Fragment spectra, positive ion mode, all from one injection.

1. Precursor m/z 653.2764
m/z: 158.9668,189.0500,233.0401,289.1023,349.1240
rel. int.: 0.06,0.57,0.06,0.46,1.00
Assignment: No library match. Candidate ion formulas, none certain: C29H50O12PS+ (score 0.68, explains 100%). The first would be C29H49O12PS as [M+H]+. Assuming C29H50O12PS+: assigned ions: 349.1240 C15H26O5PS+, 233.0401 C9H14O3PS+. Elutes at 8.6 min.

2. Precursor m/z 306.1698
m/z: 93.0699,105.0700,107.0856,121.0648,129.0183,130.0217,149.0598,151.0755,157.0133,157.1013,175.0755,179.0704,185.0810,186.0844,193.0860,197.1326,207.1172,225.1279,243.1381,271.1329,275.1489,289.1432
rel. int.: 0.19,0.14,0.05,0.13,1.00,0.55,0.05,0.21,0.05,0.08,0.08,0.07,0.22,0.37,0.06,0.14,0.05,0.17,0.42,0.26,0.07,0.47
annotation: C7H9+,C8H9+,C8H11+ loss of C9H13NO4,C8H9O+ loss of C9H15NO3,C5H5O4+ loss of C12H19N,-,C9H9O2+ loss of C8H15NO2,C9H11O2+ loss of C8H13NO2,-,C12H13+ loss of C5H11NO4,C11H11O2+ loss of C6H13NO2,C10H11O3+ loss of C7H13NO,C9H13O4+ loss of C8H11N,-,C11H13O3+ loss of C6H11NO,C15H17+ loss of C2H7NO4,C16H15+ loss of CH9NO4,C16H17O+ loss of CH7NO3,C16H19O2+ loss of CH5NO2,C17H19O3+ loss of H2O + NH3,-,C17H21O4+ loss of NH3
Assignment: Ion C17H24NO4+, likely [M+NH4]+ of C17H20O4; structure open. This scan alone may not settle the call. Estimated probability 0.87. Elutes at 8.5 min.

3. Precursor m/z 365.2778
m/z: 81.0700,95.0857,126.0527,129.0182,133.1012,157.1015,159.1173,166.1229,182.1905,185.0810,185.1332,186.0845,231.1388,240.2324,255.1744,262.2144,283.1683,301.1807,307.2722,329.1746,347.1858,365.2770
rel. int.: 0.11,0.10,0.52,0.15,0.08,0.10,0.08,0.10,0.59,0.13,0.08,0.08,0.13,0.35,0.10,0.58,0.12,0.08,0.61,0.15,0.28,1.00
annotation: C6H9+,C7H11+,C4H9NNaO2+,-,C10H13+,C12H13+,C12H15+,C10H16NO+ loss of C9H22NNaO2,C12H24N+ loss of C7H14NNaO3,-,C14H17+ loss of C5H21N2NaO3,-,-,C15H30NO+ loss of C4H8NNaO2,-,C15H29NNaO+ loss of C4H9NO2,-,-,C17H36N2NaO+ loss of C2H2O2,-,-,C19H38N2NaO3+ (precursor)
Assignment: Tentatively Lauramidopropyl betaine, CCCCCCCCCCCC(=O)NCCC[N+](C)(C)CC(=O)[O-] or a related isomer (C19H38N2O3, [M+Na]+). This scan alone may not settle the call. Estimated probability 0.58. Elutes at 8.5 min.
Ranked candidates for C19H38N2O3 [M+Na]+: Lauramidopropyl betaine, CCCCCCCCCCCC(=O)NCCC[N+](C)(C)CC(=O)[O-] (0.58); none of these (0.42)

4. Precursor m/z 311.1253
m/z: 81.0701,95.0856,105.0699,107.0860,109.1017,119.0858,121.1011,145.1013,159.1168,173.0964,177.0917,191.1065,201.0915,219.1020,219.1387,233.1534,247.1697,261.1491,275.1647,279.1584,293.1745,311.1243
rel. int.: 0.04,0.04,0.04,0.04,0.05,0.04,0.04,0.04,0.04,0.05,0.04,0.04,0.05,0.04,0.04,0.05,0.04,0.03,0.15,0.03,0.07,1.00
annotation: C6H9+,C7H11+,C8H9+,C8H11+,C8H13+,C9H11+ loss of C8H9NaO4,C9H13+ loss of C8H7NaO4,C11H13+ loss of C6H7NaO4,C12H15+ loss of C5H5NaO4,C12H13O+ loss of C5H7NaO3,C11H13O2+ loss of C6H7NaO2,C12H15O2+ loss of C5H5NaO2,C13H13O2+ loss of C4H7NaO2,C13H15O3+ loss of C4H5NaO,C14H19O2+ loss of C3HNaO2,-,-,-,-,-,-,C17H20NaO4+ (precursor)
Assignment: Ion formula probably C17H20NaO4+. This ion alone may not settle the call. Estimated probability 0.87. Elutes at 8.8 min.

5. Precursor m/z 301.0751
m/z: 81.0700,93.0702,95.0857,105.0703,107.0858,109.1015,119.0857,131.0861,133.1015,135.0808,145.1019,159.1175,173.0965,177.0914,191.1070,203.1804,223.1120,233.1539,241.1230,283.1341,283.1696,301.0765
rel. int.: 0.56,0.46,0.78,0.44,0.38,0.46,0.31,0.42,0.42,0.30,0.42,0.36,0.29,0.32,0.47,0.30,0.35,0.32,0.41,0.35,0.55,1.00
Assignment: Ion formula probably C18H15NaOP+. This ion alone may not settle the call. Elutes at 8.4 min.

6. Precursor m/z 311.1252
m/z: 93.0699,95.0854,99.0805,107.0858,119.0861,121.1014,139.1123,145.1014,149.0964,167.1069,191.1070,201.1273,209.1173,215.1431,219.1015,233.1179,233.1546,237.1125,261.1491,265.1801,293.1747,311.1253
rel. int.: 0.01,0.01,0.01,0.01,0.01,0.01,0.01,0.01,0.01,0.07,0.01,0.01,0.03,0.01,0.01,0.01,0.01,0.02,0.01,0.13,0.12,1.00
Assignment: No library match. No confident formula. Fragments with one fitting formula: 167.1069 C10H15O2+, 149.0964 C10H13O+, 145.1014 C11H13+, 139.1123 C9H15O+, 121.1014 C9H13+, 119.0861 C9H11+, 107.0858 C8H11+, 99.0805 C6H11O+, 95.0854 C7H11+, 93.0699 C7H9+. Elutes at 8.4 min.

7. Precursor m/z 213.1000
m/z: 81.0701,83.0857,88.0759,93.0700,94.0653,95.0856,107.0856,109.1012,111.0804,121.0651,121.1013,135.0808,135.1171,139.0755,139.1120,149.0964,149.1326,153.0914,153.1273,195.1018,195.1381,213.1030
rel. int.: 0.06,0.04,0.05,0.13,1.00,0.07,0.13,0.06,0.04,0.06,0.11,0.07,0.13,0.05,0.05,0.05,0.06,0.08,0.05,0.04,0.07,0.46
annotation: C6H9+ loss of C7H4N2O,-,-,C7H9+ loss of C6H4N2O,C6H8N+ loss of C7H5NO,-,-,-,-,C8H9O+ loss of C5H4N2,-,C9H11O+ loss of C4H2N2,-,-,-,-,-,-,-,-,-,C13H13N2O+ (precursor)
Assignment: Ion C13H13N2O+, likely [M+H]+ of C13H12N2O; structure open. Estimated probability 0.79. Elutes at 8.3 min.

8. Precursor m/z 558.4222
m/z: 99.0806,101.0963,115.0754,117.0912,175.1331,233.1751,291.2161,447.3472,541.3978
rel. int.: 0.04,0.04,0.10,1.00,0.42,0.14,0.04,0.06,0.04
annotation: C6H11O+,-,C6H11O2+,C6H13O2+,C9H19O3+,C12H25O4+,-,-,-
Assignment: [M+NH4]+ of C27H56O10; best candidate, uncertain: PPG (9), CC(O)COC(C)COC(C)COC(C)COC(C)COC(C)COC(C)COC(C)COC(C)CO. Class: Organooxygen compounds. Estimated probability 0.67. Elutes at 8.4 min.
Ranked candidates for C27H56O10 [M+NH4]+: PPG (9), CC(O)COC(C)COC(C)COC(C)COC(C)COC(C)COC(C)COC(C)COC(C)CO (0.67); none of these (0.33)

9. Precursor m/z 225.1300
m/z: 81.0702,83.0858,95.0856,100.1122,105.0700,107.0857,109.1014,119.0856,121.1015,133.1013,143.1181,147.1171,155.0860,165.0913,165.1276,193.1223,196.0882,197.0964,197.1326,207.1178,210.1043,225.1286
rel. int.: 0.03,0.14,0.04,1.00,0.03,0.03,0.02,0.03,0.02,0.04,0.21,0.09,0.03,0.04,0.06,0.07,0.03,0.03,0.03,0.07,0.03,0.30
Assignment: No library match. No confident formula. Fragments with one fitting formula: 165.1276 C11H17O+, 147.1171 C11H15+, 83.0858 C6H11+. Elutes at 8.9 min.

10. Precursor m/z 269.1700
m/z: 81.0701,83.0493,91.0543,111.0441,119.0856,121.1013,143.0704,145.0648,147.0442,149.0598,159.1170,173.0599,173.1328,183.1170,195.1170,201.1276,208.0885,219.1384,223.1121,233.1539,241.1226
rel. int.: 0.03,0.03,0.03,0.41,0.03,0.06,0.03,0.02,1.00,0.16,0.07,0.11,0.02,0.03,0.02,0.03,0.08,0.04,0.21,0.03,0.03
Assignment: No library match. No confident formula. Fragments with one fitting formula: 121.1013 C9H13+. Elutes at 8.6 min.

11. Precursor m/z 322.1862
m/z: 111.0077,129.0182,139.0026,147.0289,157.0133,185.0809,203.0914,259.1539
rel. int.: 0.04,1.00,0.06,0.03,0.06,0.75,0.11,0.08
annotation: -,C5H5O4+ loss of C9H23NO3,-,-,C6H5O5+ loss of C8H23NO2,-,C9H15O5+ loss of C5H13NO2,C13H23O5+ loss of CH5NO2
Assignment: Tentatively 1,3-Dibutyl citrate, CCCCOC(=O)CC(O)(CC(=O)OCCCC)C(=O)O or a related isomer (C14H24O7, [M+NH4]+). Class: Carboxylic acids and derivatives. Estimated probability 0.51. Elutes at 8.5 min.
Ranked candidates for C14H24O7 [M+NH4]+: 1,3-Dibutyl citrate, CCCCOC(=O)CC(O)(CC(=O)OCCCC)C(=O)O (0.28); 5-butoxy-3-butoxycarbonyl-3-hydroxy-5-oxopentanoic acid, CCCCOC(=O)CC(O)(CC(=O)O)C(=O)OCCCC (0.09); none of these (0.63)

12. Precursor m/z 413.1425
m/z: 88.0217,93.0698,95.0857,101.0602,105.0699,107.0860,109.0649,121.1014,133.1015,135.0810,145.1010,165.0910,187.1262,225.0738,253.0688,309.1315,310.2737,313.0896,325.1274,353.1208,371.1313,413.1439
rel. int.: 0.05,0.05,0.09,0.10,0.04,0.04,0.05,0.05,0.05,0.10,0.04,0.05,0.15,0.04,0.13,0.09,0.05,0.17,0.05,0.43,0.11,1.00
annotation: -,C7H9+,C7H11+,C5H9O2+,C8H9+,C8H11+,C7H9O+,C9H13+,C10H13+,C9H11O+,C11H13+,C10H13O2+,-,C9H14NaO5+ loss of C8H12O5,C10H14NaO6+ loss of C7H12O4,C14H22NaO6+ loss of C3H4O4,-,C12H18NaO8+ loss of C5H8O2,-,C15H22NaO8+ loss of C2H4O2,C15H24NaO9+ loss of C2H2O,C17H26NaO10+ (precursor)
Assignment: Ion C17H26NaO10+, likely [M+Na]+ of C17H26O10; structure open. Estimated probability 0.81. Elutes at 8.3 min.
Ranked candidates for C17H26O10 [M+Na]+: reptoside, CC(=O)OC1(C)CCC2(O)C=COC(OC3OC(CO)C(O)C(O)C3O)C21 (0.31); CC(=O)OC1(C)CC(O)C2C=COC(OC3OC(CO)C(O)C(O)C3O)C21 (0.06); none of these (0.63)

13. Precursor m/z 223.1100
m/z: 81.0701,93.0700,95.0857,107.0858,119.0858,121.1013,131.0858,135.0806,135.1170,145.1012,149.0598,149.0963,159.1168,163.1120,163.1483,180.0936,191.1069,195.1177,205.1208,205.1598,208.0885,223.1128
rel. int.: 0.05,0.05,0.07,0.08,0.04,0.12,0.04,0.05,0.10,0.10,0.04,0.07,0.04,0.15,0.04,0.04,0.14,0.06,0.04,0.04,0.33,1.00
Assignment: Ion formula probably C16H15O+. Elutes at 8.8 min.

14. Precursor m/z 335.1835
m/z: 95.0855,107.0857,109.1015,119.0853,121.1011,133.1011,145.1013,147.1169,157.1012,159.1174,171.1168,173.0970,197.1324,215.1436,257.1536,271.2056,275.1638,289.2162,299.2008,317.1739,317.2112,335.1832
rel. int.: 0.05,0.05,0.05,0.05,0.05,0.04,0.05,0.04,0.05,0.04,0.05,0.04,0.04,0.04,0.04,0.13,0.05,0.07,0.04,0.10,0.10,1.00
annotation: C7H11+,C8H11+,C8H13+,C9H11+,C9H13+,C10H13+,C11H13+ loss of C6H15NaO5,C11H15+ loss of C6H13NaO5,C12H13+ loss of C5H15NaO5,C12H15+ loss of C5H13NaO5,C13H15+ loss of C4H13NaO5,C12H13O+ loss of C5H15NaO4,C15H17+ loss of C2H11NaO5,C15H19O+ loss of C2H9NaO4,C17H21O2+ loss of H7NaO3,-,C17H23O3+ loss of H5NaO2,-,-,-,-,C17H28NaO5+ (precursor)
Assignment: Composition C17H28NaO5+; not identified further. This ion alone may not settle the call. Estimated probability 0.96. Elutes at 8.8 min.

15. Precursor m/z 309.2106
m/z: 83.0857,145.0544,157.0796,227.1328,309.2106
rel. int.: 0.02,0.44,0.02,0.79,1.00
annotation: -,C4H9N4S+ loss of C12H20,-,C10H19N4S+ loss of C6H10,C16H29N4S+ (precursor)
Assignment: Ion formula probably C16H29N4S+. Estimated probability 0.68. Elutes at 8.5 min.
Ranked candidates for C16H28N4S [M+H]+: CN(C)c1nsc(N(C2CCCCC2)C2CCCCC2)n1 (in silico) (0.14); none of these (0.86)

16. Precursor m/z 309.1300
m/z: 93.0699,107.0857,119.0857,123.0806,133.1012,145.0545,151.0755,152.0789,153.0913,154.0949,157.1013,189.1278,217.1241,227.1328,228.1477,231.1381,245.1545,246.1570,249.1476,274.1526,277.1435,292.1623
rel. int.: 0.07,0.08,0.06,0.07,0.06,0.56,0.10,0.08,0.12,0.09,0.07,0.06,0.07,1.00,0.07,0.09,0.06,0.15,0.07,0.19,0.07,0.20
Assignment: Ion formula probably C14H22NaO6+. This scan alone may not settle the call. Elutes at 8.6 min.

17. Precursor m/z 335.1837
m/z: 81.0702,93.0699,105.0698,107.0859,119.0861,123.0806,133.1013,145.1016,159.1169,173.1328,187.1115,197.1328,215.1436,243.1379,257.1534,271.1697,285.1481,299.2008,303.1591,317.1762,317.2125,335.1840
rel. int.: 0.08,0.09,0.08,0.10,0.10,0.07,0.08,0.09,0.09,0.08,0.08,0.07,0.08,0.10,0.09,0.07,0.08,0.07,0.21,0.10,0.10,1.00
annotation: C6H9+,C7H9+,C8H9+,C8H11+,C9H11+,C8H11O+,C10H13+,C11H13+ loss of C6H15NaO5,C12H15+ loss of C5H13NaO5,C13H17+ loss of C4H11NaO5,-,C15H17+ loss of C2H11NaO5,C15H19O+ loss of C2H9NaO4,C16H19O2+ loss of CH9NaO3,C17H21O2+ loss of H7NaO3,-,-,-,-,-,-,C17H28NaO5+ (precursor)
Assignment: Ion formula probably C17H28NaO5+. This ion alone may not settle the call. Estimated probability 0.80. Elutes at 8.3 min.

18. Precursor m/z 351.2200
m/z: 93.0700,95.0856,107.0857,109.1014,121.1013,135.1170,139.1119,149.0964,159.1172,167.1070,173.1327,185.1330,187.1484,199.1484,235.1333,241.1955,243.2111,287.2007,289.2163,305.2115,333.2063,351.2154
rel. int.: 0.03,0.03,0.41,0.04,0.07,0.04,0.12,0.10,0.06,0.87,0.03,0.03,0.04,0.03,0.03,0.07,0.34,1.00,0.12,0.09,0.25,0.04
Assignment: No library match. Candidate ion formulas, none certain: C19H32N2O2P+ (score 0.15, explains 86%). Fragments with one fitting formula: 159.1172 C12H15+, 149.0964 C10H13O+, 139.1119 C9H15O+, 121.1013 C9H13+, 107.0857 C8H11+. Elutes at 8.8 min.

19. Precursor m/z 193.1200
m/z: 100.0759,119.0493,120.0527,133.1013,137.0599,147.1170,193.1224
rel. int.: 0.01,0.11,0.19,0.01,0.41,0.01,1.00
annotation: -,C8H7O+ loss of C4H10O,-,-,C8H9O2+ loss of C4H8,-,C12H17O2+ (precursor)
Assignment: Ion C12H17O2+, likely [M+H]+ of C12H16O2; structure open. Estimated probability 0.75. Elutes at 8.7 min.

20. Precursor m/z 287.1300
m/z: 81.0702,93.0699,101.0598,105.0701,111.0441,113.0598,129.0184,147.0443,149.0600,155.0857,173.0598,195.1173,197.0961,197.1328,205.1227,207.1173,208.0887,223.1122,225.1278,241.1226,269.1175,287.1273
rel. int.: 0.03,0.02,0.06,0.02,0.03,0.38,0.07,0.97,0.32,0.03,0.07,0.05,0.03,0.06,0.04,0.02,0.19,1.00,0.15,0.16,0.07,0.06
annotation: -,-,C5H9O2+ loss of C12H10O2,-,-,C6H9O2+ loss of C11H10O2,C5H5O4+ loss of C12H14,C9H7O2+ loss of C8H12O2,C9H9O2+ loss of C8H10O2,-,C11H9O2+ loss of C6H10O2,C15H15+ loss of C2H4O4,-,C15H17+ loss of C2H2O4,-,-,C15H12O+•,C16H15O+ loss of CH2O2 + H2O,C16H17O+ loss of CH2O3,C16H17O2+ loss of CH2O2,C17H17O3+ loss of H2O,C17H19O4+ (precursor)
Assignment: Ion C17H19O4+, likely [M+H]+ of C17H18O4; structure open. Estimated probability 0.73. Elutes at 8.6 min.

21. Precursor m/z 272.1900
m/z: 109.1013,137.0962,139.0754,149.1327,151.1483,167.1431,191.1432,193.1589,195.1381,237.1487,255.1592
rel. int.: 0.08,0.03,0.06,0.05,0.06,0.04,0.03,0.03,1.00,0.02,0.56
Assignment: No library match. No confident formula. Fragments with one fitting formula: 151.1483 C11H19+, 149.1327 C11H17+, 109.1013 C8H13+. Elutes at 8.4 min.

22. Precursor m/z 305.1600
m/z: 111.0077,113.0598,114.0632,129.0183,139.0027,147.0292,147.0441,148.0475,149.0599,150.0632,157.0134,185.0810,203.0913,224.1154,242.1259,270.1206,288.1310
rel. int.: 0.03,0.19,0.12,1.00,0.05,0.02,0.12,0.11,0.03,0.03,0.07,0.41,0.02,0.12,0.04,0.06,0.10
annotation: -,C6H9O2+ loss of C8H16O5,-,C5H5O4+ loss of C9H20O3,-,-,C9H7O2+ loss of C5H18O5,-,-,-,C6H5O5+ loss of C8H20O2,C9H13O4+ loss of C5H12O3,-,-,-,-,-
Assignment: Tentatively 5-butoxy-3-butoxycarbonyl-3-hydroxy-5-oxopentanoic acid, CCCCOC(=O)CC(O)(CC(=O)O)C(=O)OCCCC or a related isomer (C14H24O7, [M+H]+). Class: Carboxylic acids and derivatives. Estimated probability 0.52. Elutes at 8.6 min.
Ranked candidates for C14H24O7 [M+H]+: 5-butoxy-3-butoxycarbonyl-3-hydroxy-5-oxopentanoic acid, CCCCOC(=O)CC(O)(CC(=O)O)C(=O)OCCCC (0.18); 1,3-Dibutyl citrate, CCCCOC(=O)CC(O)(CC(=O)OCCCC)C(=O)O (0.18); CCCCOC(=O)CC(O)(CC(=O)OCC)C(=O)OCC (0.03); none of these (0.61)

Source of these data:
Source given for the study: environmental samples
MS platform: Q Exactive
Setting: coral reef, Moorea
Extract: solid-phase extraction (PPL)
Material: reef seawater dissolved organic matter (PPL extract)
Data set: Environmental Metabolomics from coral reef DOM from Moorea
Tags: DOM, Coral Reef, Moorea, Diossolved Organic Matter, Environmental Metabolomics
